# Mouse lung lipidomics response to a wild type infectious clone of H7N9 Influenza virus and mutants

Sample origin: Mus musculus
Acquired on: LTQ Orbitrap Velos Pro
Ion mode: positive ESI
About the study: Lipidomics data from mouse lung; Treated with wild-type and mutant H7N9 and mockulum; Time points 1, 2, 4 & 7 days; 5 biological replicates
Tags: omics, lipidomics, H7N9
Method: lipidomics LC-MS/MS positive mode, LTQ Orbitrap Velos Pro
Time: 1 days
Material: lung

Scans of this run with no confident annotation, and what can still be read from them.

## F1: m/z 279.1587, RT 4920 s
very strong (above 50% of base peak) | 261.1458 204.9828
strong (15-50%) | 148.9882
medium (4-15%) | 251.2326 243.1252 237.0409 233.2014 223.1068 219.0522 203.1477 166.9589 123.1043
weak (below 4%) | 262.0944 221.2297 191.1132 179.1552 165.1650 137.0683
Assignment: Ion formula C16H23O4+; adduct and structure open. This scan alone may not settle the call. Much of the strong signal is not assigned to this ion.

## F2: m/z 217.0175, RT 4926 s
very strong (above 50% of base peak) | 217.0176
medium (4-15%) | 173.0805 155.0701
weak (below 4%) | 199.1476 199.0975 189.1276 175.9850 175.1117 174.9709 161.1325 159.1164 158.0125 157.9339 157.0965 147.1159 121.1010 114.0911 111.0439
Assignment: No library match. No formula scored well. Small ions: 111.0439 C6H7O2+.

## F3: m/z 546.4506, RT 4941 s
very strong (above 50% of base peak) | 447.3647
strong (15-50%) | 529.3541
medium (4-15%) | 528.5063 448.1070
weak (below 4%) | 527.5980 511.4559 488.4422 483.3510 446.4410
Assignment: Best ion formula, uncertain: C34H60NO4+. This scan alone may not settle the call.

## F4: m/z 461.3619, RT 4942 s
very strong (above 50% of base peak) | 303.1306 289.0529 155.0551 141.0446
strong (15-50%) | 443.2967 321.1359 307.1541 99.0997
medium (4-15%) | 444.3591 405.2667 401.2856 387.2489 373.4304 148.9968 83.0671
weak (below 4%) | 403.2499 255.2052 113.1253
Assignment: Ion formula C29H49O4+; adduct and structure open. This scan alone may not settle the call. Much of the strong signal is not assigned to this ion.

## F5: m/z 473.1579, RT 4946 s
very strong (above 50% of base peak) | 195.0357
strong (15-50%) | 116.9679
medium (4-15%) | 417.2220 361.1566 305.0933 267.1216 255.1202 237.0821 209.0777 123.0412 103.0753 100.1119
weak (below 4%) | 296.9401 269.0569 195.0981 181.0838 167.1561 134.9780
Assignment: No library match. No formula scored well. Small ions: 103.0753 C5H11O2+, 100.1119 C6H14N+.

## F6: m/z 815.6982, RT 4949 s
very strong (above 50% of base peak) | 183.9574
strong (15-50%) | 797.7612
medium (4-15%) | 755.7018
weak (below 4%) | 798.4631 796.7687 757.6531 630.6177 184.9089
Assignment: Best ion formula, uncertain: C47H96N2O6P+. This scan alone may not settle the call.

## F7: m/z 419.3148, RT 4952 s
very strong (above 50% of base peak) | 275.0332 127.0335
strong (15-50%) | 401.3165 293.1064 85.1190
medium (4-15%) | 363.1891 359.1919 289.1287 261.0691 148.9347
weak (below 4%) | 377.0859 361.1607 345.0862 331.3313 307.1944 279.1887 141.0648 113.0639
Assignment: Ion formula C26H43O4+; adduct and structure open. This scan alone may not settle the call. Much of the strong signal is not assigned to this ion.

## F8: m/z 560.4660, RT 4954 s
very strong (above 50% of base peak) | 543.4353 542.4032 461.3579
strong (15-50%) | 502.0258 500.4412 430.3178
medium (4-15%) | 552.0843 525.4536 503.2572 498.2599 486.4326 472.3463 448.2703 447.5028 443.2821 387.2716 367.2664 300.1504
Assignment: Best ion formula, uncertain: C35H62NO4+.

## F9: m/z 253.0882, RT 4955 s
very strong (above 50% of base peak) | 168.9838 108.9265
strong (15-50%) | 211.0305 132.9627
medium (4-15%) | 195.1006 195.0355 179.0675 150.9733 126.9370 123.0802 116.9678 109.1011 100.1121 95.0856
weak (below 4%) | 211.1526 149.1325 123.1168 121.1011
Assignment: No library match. No formula scored well. Small ions: 109.1011 C8H13+.

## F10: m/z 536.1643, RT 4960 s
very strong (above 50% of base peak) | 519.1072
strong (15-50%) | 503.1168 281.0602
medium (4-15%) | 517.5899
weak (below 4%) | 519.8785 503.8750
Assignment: Likely siloxane background ion. This scan alone may not settle the call. (p = 0.93)

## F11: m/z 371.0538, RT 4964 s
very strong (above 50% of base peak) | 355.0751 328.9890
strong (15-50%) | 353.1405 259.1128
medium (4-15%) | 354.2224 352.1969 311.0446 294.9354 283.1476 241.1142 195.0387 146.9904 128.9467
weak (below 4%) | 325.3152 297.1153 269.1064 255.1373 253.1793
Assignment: Likely metal adduct ion. This scan alone may not settle the call. (p = 0.76)

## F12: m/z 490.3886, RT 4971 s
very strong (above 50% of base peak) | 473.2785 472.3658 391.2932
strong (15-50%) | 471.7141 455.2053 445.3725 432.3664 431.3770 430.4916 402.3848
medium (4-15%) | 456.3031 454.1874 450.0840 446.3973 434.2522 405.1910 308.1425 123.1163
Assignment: Peaks explained: 446.3973 C29H52NO2+, 123.1163 C9H15+. Best ion formula, uncertain: C30H52NO4+. Much of the strong signal is not assigned to this ion.

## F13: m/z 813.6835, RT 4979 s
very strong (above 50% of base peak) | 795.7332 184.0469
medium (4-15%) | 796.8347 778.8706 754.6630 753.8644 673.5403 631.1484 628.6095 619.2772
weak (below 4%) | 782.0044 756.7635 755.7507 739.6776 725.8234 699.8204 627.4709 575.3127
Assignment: Best ion formula, uncertain: C47H94N2O6P+. This scan alone may not settle the call.

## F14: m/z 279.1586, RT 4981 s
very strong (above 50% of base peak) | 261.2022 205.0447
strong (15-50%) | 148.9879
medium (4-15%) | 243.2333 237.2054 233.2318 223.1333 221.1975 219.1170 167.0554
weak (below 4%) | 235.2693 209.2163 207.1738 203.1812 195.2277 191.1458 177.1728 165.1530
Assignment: Ion formula C16H23O4+; adduct and structure open. This scan alone may not settle the call. Much of the strong signal is not assigned to this ion.

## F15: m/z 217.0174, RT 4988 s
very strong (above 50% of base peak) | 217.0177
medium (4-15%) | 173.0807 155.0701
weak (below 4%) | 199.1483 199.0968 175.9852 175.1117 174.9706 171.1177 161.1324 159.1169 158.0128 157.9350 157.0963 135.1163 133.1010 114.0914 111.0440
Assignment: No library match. No formula scored well. Neutral losses: C3H6 to 174.9706. Small ions: 111.0440 C6H7O2+.

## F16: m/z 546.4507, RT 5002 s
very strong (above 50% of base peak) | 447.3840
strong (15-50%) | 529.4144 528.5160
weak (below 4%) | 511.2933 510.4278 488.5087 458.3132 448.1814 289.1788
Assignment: Best ion formula, uncertain: C34H60NO4+. This scan alone may not settle the call. (p = 0.74)

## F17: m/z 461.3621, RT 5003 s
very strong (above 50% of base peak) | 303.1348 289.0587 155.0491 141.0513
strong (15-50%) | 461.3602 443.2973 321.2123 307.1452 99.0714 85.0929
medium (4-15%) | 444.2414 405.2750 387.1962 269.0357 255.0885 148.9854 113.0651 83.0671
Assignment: Best ion formula, uncertain: C29H49O4+. This scan alone may not settle the call. Much of the strong signal is not assigned to this ion.

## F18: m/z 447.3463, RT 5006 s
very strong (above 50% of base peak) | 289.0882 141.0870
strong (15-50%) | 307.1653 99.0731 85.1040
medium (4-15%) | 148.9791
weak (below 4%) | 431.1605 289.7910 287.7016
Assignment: Best ion formula, uncertain: C28H47O4+. This scan alone may not settle the call. Much of the strong signal is not assigned to this ion.

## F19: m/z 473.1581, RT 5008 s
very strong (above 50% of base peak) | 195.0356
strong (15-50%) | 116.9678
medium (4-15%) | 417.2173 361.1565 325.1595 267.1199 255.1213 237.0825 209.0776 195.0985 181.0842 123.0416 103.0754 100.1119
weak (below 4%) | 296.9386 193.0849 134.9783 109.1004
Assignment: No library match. No formula scored well. Small ions: 103.0754 C5H11O2+, 100.1119 C6H14N+.

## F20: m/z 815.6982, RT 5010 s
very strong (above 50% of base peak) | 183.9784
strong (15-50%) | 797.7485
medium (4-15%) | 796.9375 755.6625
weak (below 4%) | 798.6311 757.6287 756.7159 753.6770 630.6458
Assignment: Best ion formula, uncertain: C47H96N2O6P+.

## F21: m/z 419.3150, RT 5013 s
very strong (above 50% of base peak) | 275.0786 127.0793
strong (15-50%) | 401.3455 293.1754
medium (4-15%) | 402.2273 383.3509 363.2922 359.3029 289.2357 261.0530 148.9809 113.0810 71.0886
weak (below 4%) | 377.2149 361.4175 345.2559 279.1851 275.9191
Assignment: Best ion formula, uncertain: C26H43O4+. This scan alone may not settle the call. Much of the strong signal is not assigned to this ion.

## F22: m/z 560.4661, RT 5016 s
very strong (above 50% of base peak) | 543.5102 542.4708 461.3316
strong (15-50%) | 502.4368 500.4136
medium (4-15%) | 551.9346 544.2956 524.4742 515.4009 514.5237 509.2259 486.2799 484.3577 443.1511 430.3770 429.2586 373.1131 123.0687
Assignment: Best ion formula, uncertain: C35H62NO4+. This scan alone may not settle the call.

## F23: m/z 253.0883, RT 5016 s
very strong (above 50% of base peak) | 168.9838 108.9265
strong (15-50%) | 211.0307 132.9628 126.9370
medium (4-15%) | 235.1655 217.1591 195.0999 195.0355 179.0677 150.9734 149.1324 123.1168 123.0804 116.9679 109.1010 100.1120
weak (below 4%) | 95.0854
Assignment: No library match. No formula scored well. Small ions: 109.1010 C8H13+.

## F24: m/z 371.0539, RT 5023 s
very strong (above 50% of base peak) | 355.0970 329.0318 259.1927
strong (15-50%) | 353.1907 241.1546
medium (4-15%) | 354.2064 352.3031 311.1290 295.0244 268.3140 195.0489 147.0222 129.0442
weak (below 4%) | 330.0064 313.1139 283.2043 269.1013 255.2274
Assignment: Likely metal adduct ion. This scan alone may not settle the call. (p = 0.74)

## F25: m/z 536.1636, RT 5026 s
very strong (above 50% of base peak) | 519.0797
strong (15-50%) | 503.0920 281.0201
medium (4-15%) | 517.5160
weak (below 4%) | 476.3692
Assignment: Likely siloxane background ion. This scan alone may not settle the call. (p = 0.93)
